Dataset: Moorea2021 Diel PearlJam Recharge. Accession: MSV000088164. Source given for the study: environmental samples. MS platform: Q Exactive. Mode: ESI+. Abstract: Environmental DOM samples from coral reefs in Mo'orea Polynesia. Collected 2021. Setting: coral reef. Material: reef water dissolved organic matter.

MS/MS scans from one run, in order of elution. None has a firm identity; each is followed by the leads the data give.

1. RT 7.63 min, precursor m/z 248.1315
* (112.0758;999) C6H10NO+
* (172.0792;608) C8H14NOS+
-> Ion formula probably C11H22NO3S+.

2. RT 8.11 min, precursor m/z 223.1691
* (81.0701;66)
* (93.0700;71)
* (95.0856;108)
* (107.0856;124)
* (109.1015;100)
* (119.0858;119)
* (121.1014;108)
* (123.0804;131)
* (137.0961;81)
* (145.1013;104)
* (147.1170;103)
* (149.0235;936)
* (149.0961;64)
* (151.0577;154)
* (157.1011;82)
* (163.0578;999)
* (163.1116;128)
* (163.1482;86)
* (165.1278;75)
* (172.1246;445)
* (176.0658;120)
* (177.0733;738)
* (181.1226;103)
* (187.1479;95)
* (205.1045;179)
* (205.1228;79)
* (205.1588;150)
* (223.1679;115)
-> Ion C14H23O2+, likely [M+H]+ of C14H22O2; structure open. Much of the strong signal is not assigned to this ion.

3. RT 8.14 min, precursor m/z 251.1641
* (95.0857;165) C7H11+
* (99.0441;456) C5H7O2+
* (105.0697;160) C8H9+
* (107.0857;174) C8H11+
* (109.0648;132) C7H9O+
* (119.0856;174) C9H11+
* (121.0647;103) C8H9O+
* (123.0805;108) C8H11O+
* (131.0857;136) C10H11+
* (133.1013;282) C10H13+
* (145.1013;206) C11H13+
* (147.1168;706) C11H15+
* (149.0599;845) C9H9O2+
* (149.0962;239) C10H13O+
* (149.1330;197) C11H17+
* (163.1115;130) C11H15O+
* (173.1321;253) C13H17+
* (175.1123;190) C12H15O+
* (177.0913;196) C11H13O2+
* (187.1479;185) C14H19+
* (191.1432;499) C13H19O+
* (205.1226;857) C13H17O2+
* (205.1585;354) C14H21O+
* (215.1436;192) C15H19O+
* (233.0598;111)
* (233.1176;999)
* (233.1535;636) C15H21O2+
* (251.1631;830) C15H23O3+ (precursor)
-> Ion C15H23O3+, likely [M+H]+ of C15H22O3; structure open.

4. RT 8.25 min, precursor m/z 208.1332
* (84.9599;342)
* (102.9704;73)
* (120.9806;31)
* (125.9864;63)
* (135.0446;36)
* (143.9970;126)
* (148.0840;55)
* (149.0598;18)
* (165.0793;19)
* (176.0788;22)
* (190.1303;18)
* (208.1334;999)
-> Ion formula probably C12H18NO2+. This ion alone may not settle the call.

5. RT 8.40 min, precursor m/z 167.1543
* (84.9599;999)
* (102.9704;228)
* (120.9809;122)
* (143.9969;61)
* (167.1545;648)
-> Ion formula probably C10H19N2+. This spectrum alone may not be enough to confirm it. Much of the strong signal is not assigned to this ion.

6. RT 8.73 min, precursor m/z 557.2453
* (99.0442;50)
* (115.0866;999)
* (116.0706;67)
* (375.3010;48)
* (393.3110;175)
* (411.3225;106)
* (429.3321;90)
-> Small ions: 116.0706 C5H10NO2+, 115.0866 C5H11N2O+. No confident formula. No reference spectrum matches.

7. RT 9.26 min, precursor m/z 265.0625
* (93.0700;54) C7H9+
* (95.0491;98) C6H7O+
* (95.0854;41) C7H11+
* (99.0441;100)
* (101.0597;96)
* (107.0855;95) C8H11+
* (109.0649;67) C7H9O+
* (119.0853;76) C9H11+
* (123.0804;59) C8H11O+
* (135.0804;649) C9H11O+
* (137.0961;63)
* (145.1016;44) C11H13+
* (147.0805;74) C10H11O+
* (149.0963;41) C10H13O+
* (152.0619;36)
* (153.0699;51) C12H9+
* (159.1166;37)
* (165.0910;99)
* (177.1276;52)
* (183.1018;110)
* (187.1117;205)
* (189.0310;115) C7H10O4P+
* (205.1225;144)
* (223.1121;42)
* (229.1224;72)
* (247.1329;224)
* (247.1693;118)
* (265.0625;999) C13H14O4P+ (precursor)
-> Ion C13H14O4P+, likely [M+H]+ of C13H13O4P; structure open. This scan alone may not settle the call.
Possible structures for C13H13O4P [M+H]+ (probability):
methyl diphenyl phosphate, COP(=O)(Oc1ccccc1)Oc1ccccc1 (26%)
none of these (74%)

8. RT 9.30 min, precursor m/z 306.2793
* (130.1591;375) C8H20N+
* (163.1329;47)
* (177.1275;999) C12H17O+
* (271.1679;43)
* (289.1852;82)
* (306.2791;587) C20H36NO+ (precursor)
-> Ion C20H36NO+, likely [M+H]+ of C20H35NO; structure open. Likely class: Benzene and substituted derivatives.
Possible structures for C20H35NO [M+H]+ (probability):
2-tert-butyl-6-[(dibutylamino)methyl]-4-methylphenol, CCCCN(CCCC)Cc1cc(C)cc(C(C)(C)C)c1O (34%)
2-tert-butyl-4-[(dibutylamino)methyl]-6-methylphenol, CCCCN(CCCC)Cc1cc(C)c(O)c(C(C)(C)C)c1 (4%)
none of these (62%)

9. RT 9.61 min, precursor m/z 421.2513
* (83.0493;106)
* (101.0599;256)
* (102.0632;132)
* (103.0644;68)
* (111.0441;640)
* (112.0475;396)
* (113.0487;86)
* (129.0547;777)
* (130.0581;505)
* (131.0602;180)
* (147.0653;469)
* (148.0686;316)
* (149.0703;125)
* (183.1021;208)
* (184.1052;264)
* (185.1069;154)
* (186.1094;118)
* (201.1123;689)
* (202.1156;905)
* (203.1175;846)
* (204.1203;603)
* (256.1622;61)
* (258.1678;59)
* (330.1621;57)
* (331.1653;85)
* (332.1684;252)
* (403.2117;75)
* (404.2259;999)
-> Reads as magnesium adduct ion (MgC18H39NO8+).

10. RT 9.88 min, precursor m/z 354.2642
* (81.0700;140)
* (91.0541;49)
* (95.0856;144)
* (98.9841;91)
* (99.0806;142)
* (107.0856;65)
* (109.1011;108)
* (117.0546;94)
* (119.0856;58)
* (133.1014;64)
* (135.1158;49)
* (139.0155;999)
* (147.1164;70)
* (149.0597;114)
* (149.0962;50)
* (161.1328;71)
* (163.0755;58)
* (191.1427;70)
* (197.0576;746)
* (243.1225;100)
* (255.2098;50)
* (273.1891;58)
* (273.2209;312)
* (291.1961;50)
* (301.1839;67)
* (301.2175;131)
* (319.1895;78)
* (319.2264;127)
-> Ion C20H36NO4+, likely [M+NH4]+ of C20H32O4; structure open.

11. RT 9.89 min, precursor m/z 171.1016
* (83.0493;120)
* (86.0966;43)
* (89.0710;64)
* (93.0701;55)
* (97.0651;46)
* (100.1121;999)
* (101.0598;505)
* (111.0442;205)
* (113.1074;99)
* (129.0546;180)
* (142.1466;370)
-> Ion formula C9H15O3+; adduct and structure open. Much of the strong signal is not assigned to this ion.

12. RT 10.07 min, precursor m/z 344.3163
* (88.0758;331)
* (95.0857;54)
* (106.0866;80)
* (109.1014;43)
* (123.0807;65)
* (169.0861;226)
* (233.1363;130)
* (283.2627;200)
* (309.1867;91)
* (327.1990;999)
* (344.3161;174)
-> Ion formula probably C20H42NO3+. Much of the strong signal is not assigned to this ion.

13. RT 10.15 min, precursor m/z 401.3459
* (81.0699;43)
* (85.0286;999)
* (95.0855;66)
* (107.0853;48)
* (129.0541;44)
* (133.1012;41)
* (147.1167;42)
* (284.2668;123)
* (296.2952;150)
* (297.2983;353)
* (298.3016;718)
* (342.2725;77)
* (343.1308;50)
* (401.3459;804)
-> Small ions: 95.0855 C7H11+, 85.0286 C4H5O2+. No confident formula. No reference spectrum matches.

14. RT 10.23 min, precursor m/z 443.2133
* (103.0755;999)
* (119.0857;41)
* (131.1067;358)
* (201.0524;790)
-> Small ions: 131.1067 C7H15O2+, 103.0755 C5H11O2+. No confident formula. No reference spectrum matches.

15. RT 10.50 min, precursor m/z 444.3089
* (83.0857;169) C6H11+
* (89.0598;111) C4H9O2+
* (98.9842;81) H4O4P+
* (101.0962;212) C6H13O+
* (121.0649;106) C8H9O+
* (125.0001;42) C2H6O4P+
* (133.0860;87) C6H13O3+
* (143.0105;114) C2H8O5P+
* (165.0912;86) C10H13O2+
* (199.0731;999) C6H16O5P+
* (299.1621;848) C12H28O6P+
* (315.1807;212)
* (399.2510;491) C18H40O7P+
* (427.3059;63)
-> Ion formula probably C20H47NO7P+.
